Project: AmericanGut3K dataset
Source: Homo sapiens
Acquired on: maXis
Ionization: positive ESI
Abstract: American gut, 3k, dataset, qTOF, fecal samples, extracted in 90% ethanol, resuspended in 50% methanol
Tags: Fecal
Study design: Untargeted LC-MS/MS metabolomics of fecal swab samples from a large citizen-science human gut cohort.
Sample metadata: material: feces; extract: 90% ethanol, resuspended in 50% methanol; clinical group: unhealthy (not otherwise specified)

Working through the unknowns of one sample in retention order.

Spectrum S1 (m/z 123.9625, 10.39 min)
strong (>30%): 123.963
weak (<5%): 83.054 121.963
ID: Likely inorganic or metal-containing ion. This scan alone may not settle the call. Confidence 0.60.

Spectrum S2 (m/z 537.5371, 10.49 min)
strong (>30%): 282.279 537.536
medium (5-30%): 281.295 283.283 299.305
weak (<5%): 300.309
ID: Tentatively N-[2-(hexadecanoylamino)ethyl]hexadecanamide, CCCCCCCCCCCCCCCC(=O)NCCNC(=O)CCCCCCCCCCCCCCC or a related isomer (C34H68N2O2, [M+H]+). Confidence 0.68.
Ranked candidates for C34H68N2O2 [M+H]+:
- N-[2-(hexadecanoylamino)ethyl]hexadecanamide, CCCCCCCCCCCCCCCC(=O)NCCNC(=O)CCCCCCCCCCCCCCC, p=68%
- something else, p=32%
Peak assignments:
- 281.295: C18H37N2+
- 282.279: C18H36NO+
- 299.305: C18H39N2O+
- 537.536: precursor

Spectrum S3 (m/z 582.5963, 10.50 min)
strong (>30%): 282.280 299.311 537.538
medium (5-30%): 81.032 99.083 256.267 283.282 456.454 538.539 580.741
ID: Best ion formula, uncertain: C36H76N3O2+. This scan alone may not settle the call.
